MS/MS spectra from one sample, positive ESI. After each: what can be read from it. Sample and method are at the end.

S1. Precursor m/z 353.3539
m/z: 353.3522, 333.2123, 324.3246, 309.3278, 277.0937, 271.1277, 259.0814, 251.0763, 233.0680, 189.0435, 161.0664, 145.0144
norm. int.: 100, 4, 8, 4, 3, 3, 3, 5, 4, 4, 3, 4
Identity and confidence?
Tentative composition C22H45N2O+. A better scan would help confirm this. Observed at 8.3 min.

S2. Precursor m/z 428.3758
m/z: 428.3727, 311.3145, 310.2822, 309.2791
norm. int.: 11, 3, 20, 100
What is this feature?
Tentatively CCCCCCCCC=CCCCCCCCC(=O)OCC[N+](C)(CCO)CCO or a related isomer (C25H50NO4, [M]+). (p = 0.59). Observed at 8.1 min.
Assigned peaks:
  309.2791: C20H37O2+
  428.3727: C25H50NO4+ precursor
Chance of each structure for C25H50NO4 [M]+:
  CCCCCCCCC=CCCCCCCCC(=O)OCC[N+](C)(CCO)CCO, p=59%
  none of these, p=41%

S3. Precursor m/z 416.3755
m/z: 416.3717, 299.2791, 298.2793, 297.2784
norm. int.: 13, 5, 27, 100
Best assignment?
Tentative composition C24H50NO4+. (p = 0.75). Observed at 8.3 min.
Assigned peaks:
  297.2784: C19H37O2+
  416.3717: C24H50NO4+ precursor
Chance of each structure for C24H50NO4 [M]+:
  CCCCCCCCCCCCCCCCC(=O)OCC[N+](C)(CCO)CCO (in silico), p=11%
  none of these, p=89%

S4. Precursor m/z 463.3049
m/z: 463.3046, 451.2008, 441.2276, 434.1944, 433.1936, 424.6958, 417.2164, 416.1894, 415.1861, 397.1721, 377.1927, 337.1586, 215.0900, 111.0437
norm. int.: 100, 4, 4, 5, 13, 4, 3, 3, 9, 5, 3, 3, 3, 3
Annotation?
Tentative composition C25H44NaO6+. Another ion of the same compound would help confirm this. Observed at 8.2 min.

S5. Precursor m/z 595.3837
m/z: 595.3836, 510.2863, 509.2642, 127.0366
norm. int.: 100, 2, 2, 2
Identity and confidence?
Tentative composition C33H55O9+. A better scan would help confirm this. Observed at 8.2 min.

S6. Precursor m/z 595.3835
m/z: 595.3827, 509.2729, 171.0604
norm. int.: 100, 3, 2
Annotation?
Tentative composition C33H55O9+. A better scan would help confirm this. (p = 0.84). Observed at 8.1 min.
Assigned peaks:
  509.2729: C27H41O9+ loss of C6H14
  595.3827: C33H55O9+ precursor
Chance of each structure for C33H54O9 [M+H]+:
  CC(C)CCC(O)C(C)C1C(OC2OC(CO)C(O)C(O)C2O)CC2C3CC=C4CC(O)CCC4(C)C3CC(=O)C21C, p=16%
  none of these, p=84%

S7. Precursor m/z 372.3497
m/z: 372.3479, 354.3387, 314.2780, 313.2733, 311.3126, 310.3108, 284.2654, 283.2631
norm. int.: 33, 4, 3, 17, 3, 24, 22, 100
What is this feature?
Ion C22H46NO3+, likely [M+H]+ of C22H45NO3; structure open. (p = 0.81). Observed at 8.1 min.
Assigned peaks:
  283.2631: C18H35O2+ loss of C4H11NO
  310.3108: C20H40NO+ loss of C2H6O2
  313.2733: C19H37O3+ loss of C3H9N
  372.3479: C22H46NO3+ precursor
Chance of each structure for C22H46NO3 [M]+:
  2-hexadecanoyloxyethyl-(2-hydroxyethyl)-dimethylazanium, CCCCCCCCCCCCCCCC(=O)OCC[N+](C)(C)CCO, p=11%
  none of these, p=89%

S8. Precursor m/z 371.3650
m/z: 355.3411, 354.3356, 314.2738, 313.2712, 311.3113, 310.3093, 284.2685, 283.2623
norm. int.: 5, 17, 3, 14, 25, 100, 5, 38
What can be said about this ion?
Ion C22H47N2O2+, likely [M+H]+ of C22H46N2O2; structure open. (p = 0.98). Observed at 8.1 min.
Assigned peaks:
  283.2623: C18H35O2+ loss of C4H12N2
  310.3093: C20H40NO+ loss of C2H7NO
  354.3356: C22H44NO2+ loss of NH3
Chance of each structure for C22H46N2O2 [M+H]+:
  N-[2-(2-hydroxyethylamino)ethyl]octadecanamide, CCCCCCCCCCCCCCCCCC(=O)NCCNCCO, p=30%
  N-(2-aminoethyl)-N-(2-hydroxyethyl)octadecanamide, CCCCCCCCCCCCCCCCCC(=O)N(CCN)CCO, p=3%
  none of these, p=67%

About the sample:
Study organism: Homo sapiens
Instrument: maXis
Health: asthma
Material: child mattress dust
Project: Mattress Dust
